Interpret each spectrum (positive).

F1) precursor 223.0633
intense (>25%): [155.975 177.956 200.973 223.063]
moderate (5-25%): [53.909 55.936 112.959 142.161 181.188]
Reads as inorganic or metal-containing ion. Elutes at 653 s.

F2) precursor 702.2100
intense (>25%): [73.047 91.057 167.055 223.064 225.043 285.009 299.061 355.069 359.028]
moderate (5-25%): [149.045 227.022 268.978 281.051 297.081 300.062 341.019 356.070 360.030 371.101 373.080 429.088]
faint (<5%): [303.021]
Reads as siloxane background ion. Elutes at 653 s.

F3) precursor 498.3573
intense (>25%): [107.049 [C7H7O+] 163.112 [C11H15O+] 191.106 [C12H15O2+] 219.175 [C15H23O+] 247.169 [C16H23O2+] 285.148 [C18H21O3+]]
moderate (5-25%): [57.070 [C4H9+] 62.079 93.900 229.086 [C14H13O3+] 266.706 341.211 [C22H29O3+] 369.205 [C23H29O4+]]
C31H48NO4+; most likely C31H44O4 as [M+NH4]+. No structure assigned. Elutes at 654 s.

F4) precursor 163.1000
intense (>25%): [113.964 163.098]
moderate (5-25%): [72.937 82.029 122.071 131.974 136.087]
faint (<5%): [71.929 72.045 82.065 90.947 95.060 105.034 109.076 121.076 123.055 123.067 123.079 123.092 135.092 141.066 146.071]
Unknown. Elutes at 666 s.

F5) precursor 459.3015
intense (>25%): [235.051 [C12H12O3P+] 291.114 [C16H20O3P+] 347.177 [C20H28O3P+]]
moderate (5-25%): [57.070 [C4H9+]]
faint (<5%): [95.127 287.713 348.181]
C28H44O3P+; most likely C28H43O3P as [M+H]+. No structure assigned. Likely class: Benzene and substituted derivatives. Elutes at 668 s.
Structure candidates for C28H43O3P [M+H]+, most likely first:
- bis(2,4-ditert-butylphenyl) hydrogen phosphite, CC(C)(C)c1ccc(OP(O)Oc2ccc(C(C)(C)C)cc2C(C)(C)C)c(C(C)(C)C)c1: 38%
- bis(3,5-ditert-butylphenyl) hydrogen phosphite, CC(C)(C)c1cc(OP(O)Oc2cc(C(C)(C)C)cc(C(C)(C)C)c2)cc(C(C)(C)C)c1: 3%
- bis(3,4-ditert-butylphenyl) hydrogen phosphite, CC(C)(C)c1ccc(OP(O)Oc2ccc(C(C)(C)C)c(C(C)(C)C)c2)cc1C(C)(C)C: 3%
- other: 56%

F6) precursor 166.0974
intense (>25%): [124.087 [C6H10N3+ (C2H2O lost)] 166.097 [C8H12N3O+ precursor]]
moderate (5-25%): [83.060 [C4H7N2+ (C4H5NO lost)] 115.964 125.071 [C6H9N2O+ (C2H3N lost)] 125.082 148.087 [C8H10N3+ (H2O lost)] 149.071 [C8H9N2O+ (NH3 lost)]]
faint (<5%): [84.044 107.060 125.090 142.967]
C8H12N3O+; most likely C8H11N3O as [M+H]+. No structure assigned. Elutes at 673 s.
Structure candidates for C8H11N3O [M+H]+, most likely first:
- N-(2,5-dimethylpyrimidin-4-yl)acetamide, CC(=O)Nc1nc(C)ncc1C (in silico): 9%
- CC(=O)Nc1cnc(C)nc1C (in silico): 4%
- CC(=O)Nc1nc(C)cnc1C (in silico): 4%
- other: 83%

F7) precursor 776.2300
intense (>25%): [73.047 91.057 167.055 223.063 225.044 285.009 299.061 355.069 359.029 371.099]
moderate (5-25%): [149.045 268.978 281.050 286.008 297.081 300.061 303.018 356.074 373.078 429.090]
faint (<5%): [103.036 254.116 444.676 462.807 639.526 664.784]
Reads as siloxane background ion. Elutes at 679 s.

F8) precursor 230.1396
intense (>25%): [230.141 [C12H16N5+ precursor]]
moderate (5-25%): [148.087 [C8H10N3+ (C4H6N2 lost)] 189.114 [C10H13N4+ (C2H3N lost)]]
faint (<5%): [93.857 123.927]
Ion formula probably C12H16N5+. Elutes at 680 s.

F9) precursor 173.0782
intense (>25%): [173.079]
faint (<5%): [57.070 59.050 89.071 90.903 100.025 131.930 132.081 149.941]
Reads as inorganic or metal-containing ion. This scan alone may not settle the call. Elutes at 682 s.

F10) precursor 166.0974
intense (>25%): [124.087 [C6H10N3+ (C2H2O lost)] 125.082 166.097 [C8H12N3O+ precursor]]
moderate (5-25%): [83.060 [C4H7N2+ (C4H5NO lost)] 107.060 [C6H7N2+ (C2H5NO lost)] 115.964 116.972 125.071 [C6H9N2O+ (C2H3N lost)] 148.087 [C8H10N3+ (H2O lost)] 149.071 [C8H9N2O+ (NH3 lost)] 149.082]
faint (<5%): [84.044 125.090 133.974 150.066]
C8H12N3O+; most likely C8H11N3O as [M+H]+. No structure assigned. Elutes at 703 s.
Structure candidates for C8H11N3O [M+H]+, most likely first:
- N-(2,5-dimethylpyrimidin-4-yl)acetamide, CC(=O)Nc1nc(C)ncc1C (in silico): 9%
- CC(=O)Nc1cnc(C)nc1C (in silico): 4%
- CC(=O)Nc1nc(C)cnc1C (in silico): 4%
- other: 83%

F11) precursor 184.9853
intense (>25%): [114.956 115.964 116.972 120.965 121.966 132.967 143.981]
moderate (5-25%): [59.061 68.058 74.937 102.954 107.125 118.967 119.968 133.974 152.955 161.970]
Reads as inorganic or metal-containing ion. Elutes at 704 s.

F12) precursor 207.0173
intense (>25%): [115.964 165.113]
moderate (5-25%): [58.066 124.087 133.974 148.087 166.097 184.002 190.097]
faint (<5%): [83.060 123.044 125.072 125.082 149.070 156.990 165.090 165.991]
Reads as inorganic or metal-containing ion. This scan alone may not settle the call. Elutes at 708 s.

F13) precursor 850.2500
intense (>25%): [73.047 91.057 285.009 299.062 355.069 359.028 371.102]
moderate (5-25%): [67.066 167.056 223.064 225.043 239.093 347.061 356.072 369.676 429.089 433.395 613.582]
Reads as siloxane background ion. Elutes at 711 s.

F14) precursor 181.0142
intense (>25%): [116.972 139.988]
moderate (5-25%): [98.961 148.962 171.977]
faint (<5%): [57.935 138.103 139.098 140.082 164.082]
Reads as inorganic or metal-containing ion. Elutes at 712 s.

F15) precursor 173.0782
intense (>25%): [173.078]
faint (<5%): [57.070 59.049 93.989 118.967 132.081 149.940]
Reads as inorganic or metal-containing ion. This scan alone may not settle the call. Elutes at 713 s.

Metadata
MS platform: Q Exactive
Run type: blank
Project: ABX 3D Mouse Plates 22-28
Keywords: 3DMouse
MassIVE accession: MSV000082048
